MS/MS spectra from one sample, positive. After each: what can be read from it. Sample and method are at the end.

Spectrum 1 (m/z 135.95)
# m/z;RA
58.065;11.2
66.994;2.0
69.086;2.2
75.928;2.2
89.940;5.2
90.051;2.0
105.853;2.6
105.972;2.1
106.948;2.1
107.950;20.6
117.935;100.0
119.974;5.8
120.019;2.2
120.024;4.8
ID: Likely inorganic or metal-containing ion. Eluted at 23.6 min.

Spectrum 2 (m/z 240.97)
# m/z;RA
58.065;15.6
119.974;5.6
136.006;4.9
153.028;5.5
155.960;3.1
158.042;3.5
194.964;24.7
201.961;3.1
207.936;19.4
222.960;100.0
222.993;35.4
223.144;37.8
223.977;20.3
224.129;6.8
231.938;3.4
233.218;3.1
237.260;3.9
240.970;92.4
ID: Likely inorganic or metal-containing ion. Eluted at 23.7 min.

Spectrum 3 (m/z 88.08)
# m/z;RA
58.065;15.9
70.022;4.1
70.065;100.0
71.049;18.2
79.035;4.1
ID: Unknown. Eluted at 23.7 min.

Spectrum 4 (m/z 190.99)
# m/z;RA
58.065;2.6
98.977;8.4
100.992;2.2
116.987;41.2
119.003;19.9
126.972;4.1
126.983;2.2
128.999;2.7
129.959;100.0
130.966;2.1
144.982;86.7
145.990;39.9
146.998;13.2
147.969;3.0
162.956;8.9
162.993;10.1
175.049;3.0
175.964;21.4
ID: Likely inorganic or metal-containing ion. Eluted at 23.8 min.

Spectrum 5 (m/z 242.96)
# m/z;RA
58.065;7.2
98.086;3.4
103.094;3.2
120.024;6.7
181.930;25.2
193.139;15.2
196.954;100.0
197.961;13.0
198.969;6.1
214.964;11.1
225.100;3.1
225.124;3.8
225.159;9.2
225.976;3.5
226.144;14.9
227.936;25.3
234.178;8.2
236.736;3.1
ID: Likely inorganic or metal-containing ion. Eluted at 24.1 min.

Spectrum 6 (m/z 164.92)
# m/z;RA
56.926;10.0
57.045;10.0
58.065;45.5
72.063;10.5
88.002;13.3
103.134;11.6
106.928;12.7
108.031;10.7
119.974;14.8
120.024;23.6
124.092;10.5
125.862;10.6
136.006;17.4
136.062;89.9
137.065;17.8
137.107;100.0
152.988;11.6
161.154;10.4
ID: Unknown. Eluted at 24.1 min.

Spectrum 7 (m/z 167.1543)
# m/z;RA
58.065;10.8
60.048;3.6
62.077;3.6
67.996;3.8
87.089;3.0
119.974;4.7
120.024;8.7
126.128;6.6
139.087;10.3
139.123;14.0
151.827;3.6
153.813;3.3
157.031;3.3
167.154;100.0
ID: No confident match or formula. Eluted at 24.2 min.

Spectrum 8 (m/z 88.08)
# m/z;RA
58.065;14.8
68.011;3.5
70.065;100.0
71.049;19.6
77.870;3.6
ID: Unassigned. Eluted at 24.3 min.

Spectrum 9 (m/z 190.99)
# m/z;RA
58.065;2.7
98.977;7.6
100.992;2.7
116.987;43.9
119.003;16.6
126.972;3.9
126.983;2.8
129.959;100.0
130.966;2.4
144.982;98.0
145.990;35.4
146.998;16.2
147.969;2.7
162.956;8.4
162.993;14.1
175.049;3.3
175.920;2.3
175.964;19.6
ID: Likely inorganic or metal-containing ion. Eluted at 24.4 min.

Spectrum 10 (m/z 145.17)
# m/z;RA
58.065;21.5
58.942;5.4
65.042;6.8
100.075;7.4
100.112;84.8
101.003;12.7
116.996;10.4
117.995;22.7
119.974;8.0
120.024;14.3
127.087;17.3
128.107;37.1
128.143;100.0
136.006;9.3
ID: Unknown. Eluted at 24.5 min.

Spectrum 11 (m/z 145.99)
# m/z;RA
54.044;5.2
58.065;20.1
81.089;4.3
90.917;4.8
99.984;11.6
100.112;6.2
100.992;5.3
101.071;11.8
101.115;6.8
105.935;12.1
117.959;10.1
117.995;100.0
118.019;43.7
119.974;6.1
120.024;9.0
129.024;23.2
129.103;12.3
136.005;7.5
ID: Not annotated. Eluted at 24.8 min.

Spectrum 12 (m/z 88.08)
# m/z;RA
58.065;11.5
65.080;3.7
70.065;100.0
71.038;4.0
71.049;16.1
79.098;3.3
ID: No annotation. Eluted at 24.9 min.

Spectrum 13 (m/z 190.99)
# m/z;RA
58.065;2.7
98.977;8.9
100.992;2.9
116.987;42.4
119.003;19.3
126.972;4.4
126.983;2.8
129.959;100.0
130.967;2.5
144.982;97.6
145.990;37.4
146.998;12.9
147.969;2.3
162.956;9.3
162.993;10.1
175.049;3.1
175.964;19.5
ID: Likely inorganic or metal-containing ion. Eluted at 25.0 min.

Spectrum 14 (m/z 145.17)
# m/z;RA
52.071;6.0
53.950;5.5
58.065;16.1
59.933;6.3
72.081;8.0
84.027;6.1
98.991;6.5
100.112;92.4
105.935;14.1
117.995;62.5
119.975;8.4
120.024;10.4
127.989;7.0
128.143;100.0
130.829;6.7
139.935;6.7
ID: No annotation. Eluted at 25.2 min.

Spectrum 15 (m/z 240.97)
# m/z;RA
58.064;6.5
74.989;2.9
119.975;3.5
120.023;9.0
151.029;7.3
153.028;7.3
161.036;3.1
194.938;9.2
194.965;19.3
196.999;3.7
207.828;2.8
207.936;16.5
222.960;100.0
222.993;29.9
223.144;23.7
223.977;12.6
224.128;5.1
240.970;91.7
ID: Likely inorganic or metal-containing ion. Eluted at 25.2 min.

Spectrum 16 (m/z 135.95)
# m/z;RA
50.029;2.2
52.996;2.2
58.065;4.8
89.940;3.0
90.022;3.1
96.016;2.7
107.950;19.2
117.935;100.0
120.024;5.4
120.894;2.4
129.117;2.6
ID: Likely inorganic or metal-containing ion. Eluted at 25.3 min.

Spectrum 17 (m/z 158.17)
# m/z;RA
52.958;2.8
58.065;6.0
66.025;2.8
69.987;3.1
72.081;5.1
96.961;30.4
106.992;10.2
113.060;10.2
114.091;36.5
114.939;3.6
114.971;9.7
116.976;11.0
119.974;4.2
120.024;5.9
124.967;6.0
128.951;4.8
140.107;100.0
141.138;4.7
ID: No annotation. Eluted at 25.5 min.

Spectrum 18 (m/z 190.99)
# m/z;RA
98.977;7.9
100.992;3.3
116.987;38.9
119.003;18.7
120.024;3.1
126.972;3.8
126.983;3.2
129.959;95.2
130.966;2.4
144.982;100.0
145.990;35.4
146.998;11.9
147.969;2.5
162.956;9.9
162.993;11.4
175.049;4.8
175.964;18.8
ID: Likely inorganic or metal-containing ion. Eluted at 25.5 min.

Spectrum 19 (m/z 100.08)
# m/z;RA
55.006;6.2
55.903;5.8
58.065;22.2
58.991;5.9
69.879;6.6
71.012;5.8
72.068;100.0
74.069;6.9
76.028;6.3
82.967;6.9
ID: Unknown. Eluted at 25.6 min.

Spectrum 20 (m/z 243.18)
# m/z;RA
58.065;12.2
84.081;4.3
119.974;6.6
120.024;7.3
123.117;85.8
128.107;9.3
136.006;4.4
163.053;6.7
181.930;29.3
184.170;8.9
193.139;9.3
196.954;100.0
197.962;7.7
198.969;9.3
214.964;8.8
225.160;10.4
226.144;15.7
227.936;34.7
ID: No confident match or formula. Eluted at 25.9 min.

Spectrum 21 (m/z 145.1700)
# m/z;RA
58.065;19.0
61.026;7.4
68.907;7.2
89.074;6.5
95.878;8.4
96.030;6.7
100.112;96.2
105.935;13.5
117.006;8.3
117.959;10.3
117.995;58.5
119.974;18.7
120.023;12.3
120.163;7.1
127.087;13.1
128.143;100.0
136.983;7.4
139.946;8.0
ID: No annotation. Eluted at 25.9 min.

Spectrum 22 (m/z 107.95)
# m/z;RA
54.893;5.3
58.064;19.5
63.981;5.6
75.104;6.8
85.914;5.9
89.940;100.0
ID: Unassigned. Eluted at 26.3 min.

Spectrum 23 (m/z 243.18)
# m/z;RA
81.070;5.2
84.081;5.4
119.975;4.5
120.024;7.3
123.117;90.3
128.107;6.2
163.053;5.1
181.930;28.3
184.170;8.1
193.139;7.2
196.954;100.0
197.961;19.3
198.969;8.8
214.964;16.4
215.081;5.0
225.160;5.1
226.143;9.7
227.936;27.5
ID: Unassigned. Eluted at 26.4 min.

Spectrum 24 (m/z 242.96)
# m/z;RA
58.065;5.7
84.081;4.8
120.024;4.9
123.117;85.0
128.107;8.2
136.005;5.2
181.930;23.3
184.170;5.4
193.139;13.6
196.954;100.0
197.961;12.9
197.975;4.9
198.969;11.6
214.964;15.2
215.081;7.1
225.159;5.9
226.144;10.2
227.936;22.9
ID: Likely inorganic or metal-containing ion. Eluted at 26.5 min.

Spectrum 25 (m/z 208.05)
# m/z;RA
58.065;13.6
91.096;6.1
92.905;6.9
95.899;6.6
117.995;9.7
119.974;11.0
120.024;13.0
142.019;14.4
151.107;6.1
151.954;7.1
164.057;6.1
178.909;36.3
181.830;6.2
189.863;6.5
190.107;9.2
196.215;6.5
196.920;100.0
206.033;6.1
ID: Unknown. Eluted at 26.6 min.

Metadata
Source given for the study: environmental samples
Mass spectrometer: LTQ Orbitrap Velos Pro
Material: stream water
Treatment: DBNPA biocide
Setting: West Elk stream
Time: day 14
Microcosm type: biotic
Health: hydraulic fracturing unimpacted
Data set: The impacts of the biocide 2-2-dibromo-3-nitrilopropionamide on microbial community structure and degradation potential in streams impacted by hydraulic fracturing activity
